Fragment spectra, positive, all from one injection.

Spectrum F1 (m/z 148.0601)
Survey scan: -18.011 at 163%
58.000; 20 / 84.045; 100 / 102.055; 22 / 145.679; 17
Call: [M+H]+ of C5H9NO4, probably glutamic acid, NC(CCC(=O)O)C(=O)O. A better scan would help confirm this. Confidence 0.75. RT = 719 s Energy setting: 30.
Annotated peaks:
  84.045 C4H6NO+ loss of CH2O2 + H2O
  102.055 C4H8NO2+ loss of CH2O2
Ranked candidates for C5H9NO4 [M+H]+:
  0.75 glutamic acid, NC(CCC(=O)O)C(=O)O
  0.25 something else

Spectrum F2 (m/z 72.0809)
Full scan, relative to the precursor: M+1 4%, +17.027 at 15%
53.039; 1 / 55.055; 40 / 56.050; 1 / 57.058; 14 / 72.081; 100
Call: Composition C4H10N+; not identified further. Possibly formed in the source. Confidence 1.00. RT = 719 s Energy setting: 30.
Annotated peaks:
  55.055 C4H7+ loss of NH3
  72.081 C4H10N+ precursor

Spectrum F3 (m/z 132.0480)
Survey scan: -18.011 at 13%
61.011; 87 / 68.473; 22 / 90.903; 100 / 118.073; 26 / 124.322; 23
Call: Best ion formula, uncertain: C5H10NOS+. Much of the strong signal is not assigned to this ion. RT = 720 s Energy setting: 30.

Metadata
Species: Arabidopsis thaliana
Instrument: Thermo Q Exactive HF hybrid Orbitrap
Method: HILIC amide, positive mode
Material: plant tissue
Title: Arabidopsis Nit1 knockout metabolomics
